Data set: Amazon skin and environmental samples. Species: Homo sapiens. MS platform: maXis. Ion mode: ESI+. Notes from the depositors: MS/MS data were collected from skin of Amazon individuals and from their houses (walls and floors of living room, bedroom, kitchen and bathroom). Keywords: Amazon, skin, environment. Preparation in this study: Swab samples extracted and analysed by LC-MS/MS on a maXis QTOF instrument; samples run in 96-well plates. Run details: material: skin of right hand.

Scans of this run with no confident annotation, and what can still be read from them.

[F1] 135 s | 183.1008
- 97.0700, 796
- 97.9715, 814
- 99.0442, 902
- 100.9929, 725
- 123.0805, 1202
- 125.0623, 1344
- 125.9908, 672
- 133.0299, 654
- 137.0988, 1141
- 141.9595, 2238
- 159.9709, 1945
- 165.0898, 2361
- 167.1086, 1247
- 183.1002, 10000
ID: Best ion formula, uncertain: C10H15O3+.

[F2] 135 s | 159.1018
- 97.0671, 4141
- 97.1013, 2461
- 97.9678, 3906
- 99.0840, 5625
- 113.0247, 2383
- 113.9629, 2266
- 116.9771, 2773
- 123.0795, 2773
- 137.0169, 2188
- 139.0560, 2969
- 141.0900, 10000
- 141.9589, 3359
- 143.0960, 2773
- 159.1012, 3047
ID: Composition C8H15O3+; not identified further. Much of the strong signal is not assigned to this ion.

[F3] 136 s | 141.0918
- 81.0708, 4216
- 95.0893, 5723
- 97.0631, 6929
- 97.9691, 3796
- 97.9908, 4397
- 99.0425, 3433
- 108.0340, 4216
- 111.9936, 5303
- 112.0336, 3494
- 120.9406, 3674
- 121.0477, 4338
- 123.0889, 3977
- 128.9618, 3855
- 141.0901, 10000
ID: Best ion formula, uncertain: C8H13O2+. Much of the strong signal is not assigned to this ion.

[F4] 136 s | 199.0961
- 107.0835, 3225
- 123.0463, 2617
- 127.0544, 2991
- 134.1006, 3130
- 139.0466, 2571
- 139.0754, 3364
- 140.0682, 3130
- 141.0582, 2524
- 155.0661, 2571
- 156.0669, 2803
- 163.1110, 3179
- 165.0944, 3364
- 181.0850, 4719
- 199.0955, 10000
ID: Best ion formula, uncertain: C10H15O4+. Much of the strong signal is not assigned to this ion.

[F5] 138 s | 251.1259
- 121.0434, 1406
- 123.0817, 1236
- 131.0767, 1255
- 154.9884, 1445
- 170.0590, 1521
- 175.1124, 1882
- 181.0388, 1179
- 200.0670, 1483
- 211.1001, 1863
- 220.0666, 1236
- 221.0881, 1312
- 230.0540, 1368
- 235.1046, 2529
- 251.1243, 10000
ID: Best ion formula, uncertain: C12H20NaO4+. A better scan would help confirm this. Much of the strong signal is not assigned to this ion.

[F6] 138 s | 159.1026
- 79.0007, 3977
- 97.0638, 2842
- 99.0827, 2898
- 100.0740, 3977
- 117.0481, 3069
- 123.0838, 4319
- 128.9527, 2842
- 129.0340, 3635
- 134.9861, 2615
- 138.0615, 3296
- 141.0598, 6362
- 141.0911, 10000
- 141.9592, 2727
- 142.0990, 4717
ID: Best ion formula, uncertain: C8H15O3+. A better scan would help confirm this. Much of the strong signal is not assigned to this ion.

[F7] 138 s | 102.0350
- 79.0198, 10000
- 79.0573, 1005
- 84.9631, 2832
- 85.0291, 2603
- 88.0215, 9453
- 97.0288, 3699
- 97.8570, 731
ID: No annotation.

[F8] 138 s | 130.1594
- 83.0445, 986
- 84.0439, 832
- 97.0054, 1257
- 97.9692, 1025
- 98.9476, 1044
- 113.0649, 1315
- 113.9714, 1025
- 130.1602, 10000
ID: Best ion formula, uncertain: C8H20N+.

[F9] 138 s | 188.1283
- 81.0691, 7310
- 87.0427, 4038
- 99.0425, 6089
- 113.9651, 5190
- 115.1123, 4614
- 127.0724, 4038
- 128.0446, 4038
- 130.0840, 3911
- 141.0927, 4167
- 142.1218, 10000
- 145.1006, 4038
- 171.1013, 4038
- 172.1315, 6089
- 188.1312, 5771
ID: Mass differences fit NH3 to 171.1013, CH2O2 to 142.1218. By mass alone: 145.1006 C11H13+, 115.1123 C7H15O+.

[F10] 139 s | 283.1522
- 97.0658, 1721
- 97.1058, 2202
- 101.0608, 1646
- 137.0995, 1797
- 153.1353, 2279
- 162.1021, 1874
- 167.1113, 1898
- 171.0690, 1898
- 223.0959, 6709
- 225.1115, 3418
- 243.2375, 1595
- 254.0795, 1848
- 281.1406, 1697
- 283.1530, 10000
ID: By mass alone: 162.1021 C9H12N3+, 97.0658 C6H9O+.

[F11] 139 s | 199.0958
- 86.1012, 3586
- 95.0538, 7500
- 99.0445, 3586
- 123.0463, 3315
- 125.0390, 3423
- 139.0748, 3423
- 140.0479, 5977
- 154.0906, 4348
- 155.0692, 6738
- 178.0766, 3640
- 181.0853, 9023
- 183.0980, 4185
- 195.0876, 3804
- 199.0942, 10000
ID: Mass differences fit H2O to 181.0853, C2H4O2 to 139.0748. By mass alone: 99.0445 C5H7O2+.

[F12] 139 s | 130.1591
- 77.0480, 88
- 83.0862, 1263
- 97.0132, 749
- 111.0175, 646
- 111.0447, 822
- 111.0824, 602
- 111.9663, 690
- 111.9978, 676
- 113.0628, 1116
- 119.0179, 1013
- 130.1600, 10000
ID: Best ion formula, uncertain: C8H20N+.

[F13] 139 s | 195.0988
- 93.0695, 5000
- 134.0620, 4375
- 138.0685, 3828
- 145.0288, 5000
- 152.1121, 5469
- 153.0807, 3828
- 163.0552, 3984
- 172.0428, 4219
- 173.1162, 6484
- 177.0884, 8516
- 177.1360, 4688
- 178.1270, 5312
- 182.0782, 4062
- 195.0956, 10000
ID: Mass differences fit H2O to 177.0884.

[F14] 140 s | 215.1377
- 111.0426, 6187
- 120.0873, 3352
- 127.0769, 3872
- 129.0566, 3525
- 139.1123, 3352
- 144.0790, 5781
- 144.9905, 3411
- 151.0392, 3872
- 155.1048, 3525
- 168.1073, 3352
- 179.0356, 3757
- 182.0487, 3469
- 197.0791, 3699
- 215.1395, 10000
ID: By mass alone: 139.1123 C9H15O+.

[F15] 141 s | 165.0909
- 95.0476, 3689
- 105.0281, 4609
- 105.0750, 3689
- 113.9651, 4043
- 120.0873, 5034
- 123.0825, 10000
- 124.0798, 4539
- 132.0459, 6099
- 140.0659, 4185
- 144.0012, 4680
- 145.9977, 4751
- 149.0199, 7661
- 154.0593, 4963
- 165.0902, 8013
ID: Best ion formula, uncertain: C10H13O2+. A better scan would help confirm this. Much of the strong signal is not assigned to this ion.
